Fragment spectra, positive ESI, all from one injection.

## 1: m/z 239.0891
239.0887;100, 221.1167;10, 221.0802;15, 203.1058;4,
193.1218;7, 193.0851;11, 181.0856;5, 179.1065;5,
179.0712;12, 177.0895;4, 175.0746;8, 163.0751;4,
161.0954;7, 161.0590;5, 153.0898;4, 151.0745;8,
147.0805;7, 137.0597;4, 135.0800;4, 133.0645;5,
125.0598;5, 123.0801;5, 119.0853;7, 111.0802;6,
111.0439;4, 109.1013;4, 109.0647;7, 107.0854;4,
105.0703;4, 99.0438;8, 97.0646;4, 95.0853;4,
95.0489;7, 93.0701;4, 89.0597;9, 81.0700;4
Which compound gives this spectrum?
Ion C10H16NaO5+, likely [M+Na]+ of C10H16O5; structure open. Eluted at 1.1 min.
Annotated peaks: m/z 81.0700 C6H9+; m/z 89.0597 C4H9O2+; m/z 93.0701 C7H9+; m/z 95.0489 C6H7O+; m/z 95.0853 C7H11+; m/z 97.0646 C6H9O+; m/z 99.0438 C5H7O2+; m/z 105.0703 C8H9+; m/z 107.0854 C8H11+; m/z 109.0647 C7H9O+; m/z 109.1013 C8H13+; m/z 111.0439 C6H7O2+; m/z 111.0802 C7H11O+; m/z 119.0853 C9H11+; m/z 125.0598 C7H9O2+; m/z 133.0645 C9H9O+; m/z 137.0597 C8H9O2+; m/z 147.0805 C10H11O+ (loss of H5NaO4); m/z 151.0745 C9H11O2+ (loss of CH5NaO3); m/z 161.0590 C10H9O2+ (loss of H7NaO3); m/z 163.0751 C10H11O2+ (loss of H5NaO3); m/z 177.0895 C9H14NaO2+ (loss of CH2O3); m/z 179.0712 C10H11O3+ (loss of H5NaO2); m/z 181.0856 C10H13O3+ (loss of H3NaO2); m/z 239.0887 C10H16NaO5+ (precursor)

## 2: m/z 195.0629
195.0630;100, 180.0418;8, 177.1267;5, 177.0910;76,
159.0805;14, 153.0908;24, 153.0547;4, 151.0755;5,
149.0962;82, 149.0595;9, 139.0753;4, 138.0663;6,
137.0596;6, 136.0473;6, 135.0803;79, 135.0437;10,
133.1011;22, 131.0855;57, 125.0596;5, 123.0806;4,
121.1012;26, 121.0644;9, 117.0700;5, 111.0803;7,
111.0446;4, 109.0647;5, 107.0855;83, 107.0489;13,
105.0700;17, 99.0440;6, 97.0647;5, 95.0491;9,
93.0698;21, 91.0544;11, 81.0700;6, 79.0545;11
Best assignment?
Ion formula probably C8H12NaO4+. Eluted at 1.2 min.

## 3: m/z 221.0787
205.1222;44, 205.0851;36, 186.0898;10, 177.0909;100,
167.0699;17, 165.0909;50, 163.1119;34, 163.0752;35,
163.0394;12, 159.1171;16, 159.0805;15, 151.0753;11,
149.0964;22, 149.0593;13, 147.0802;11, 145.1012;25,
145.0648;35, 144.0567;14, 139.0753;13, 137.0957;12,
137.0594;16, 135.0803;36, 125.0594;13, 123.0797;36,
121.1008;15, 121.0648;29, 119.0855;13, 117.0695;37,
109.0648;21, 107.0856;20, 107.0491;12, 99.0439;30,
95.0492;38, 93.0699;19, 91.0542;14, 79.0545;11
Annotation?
Ion C10H14NaO4+, likely [M+Na]+ of C10H14O4; structure open. A better scan would help confirm this. Eluted at 1.2 min.
Annotated peaks: m/z 79.0545 C6H7+; m/z 91.0542 C7H7+; m/z 93.0699 C7H9+; m/z 95.0492 C6H7O+; m/z 99.0439 C5H7O2+; m/z 107.0491 C7H7O+; m/z 107.0856 C8H11+; m/z 109.0648 C7H9O+; m/z 117.0695 C9H9+; m/z 119.0855 C9H11+; m/z 121.0648 C8H9O+; m/z 125.0594 C7H9O2+ (loss of C3H5NaO2); m/z 137.0594 C8H9O2+ (loss of C2H5NaO2); m/z 137.0957 C9H13O+ (loss of CHNaO3); m/z 139.0753 C8H11O2+ (loss of C2H3NaO2); m/z 144.0567 C10H8O+•; m/z 145.0648 C10H9O+ (loss of H5NaO3); m/z 147.0802 C10H11O+ (loss of H3NaO3); m/z 149.0593 C9H9O2+ (loss of CH5NaO2); m/z 151.0753 C9H11O2+ (loss of CH3NaO2); m/z 163.0752 C10H11O2+ (loss of H3NaO2); m/z 167.0699 C9H11O3+ (loss of CH3NaO)

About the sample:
Study organism: Homo sapiens
Acquired on: Q Exactive
Run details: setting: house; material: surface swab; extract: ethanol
Study: Homechem LCMS data
Keywords: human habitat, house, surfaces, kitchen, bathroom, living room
